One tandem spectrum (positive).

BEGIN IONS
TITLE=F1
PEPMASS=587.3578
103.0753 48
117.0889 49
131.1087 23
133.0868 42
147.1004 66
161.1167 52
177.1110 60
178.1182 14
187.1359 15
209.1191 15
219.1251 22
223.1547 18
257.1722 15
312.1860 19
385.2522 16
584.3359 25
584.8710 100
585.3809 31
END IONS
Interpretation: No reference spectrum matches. No formula scored well. Fragments with one fitting formula: 131.1087 C7H15O2+. Retention time: 4.7 min.

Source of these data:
Organism or sample type: Homo sapiens
Instrument: maXis
Sample metadata: method: C18 reverse phase, ESI positive, maXis; material: facial skin swab; extract: ethanol-water 1:1; clinical group: healthy
Dataset: Shiseido skin samples
MassIVE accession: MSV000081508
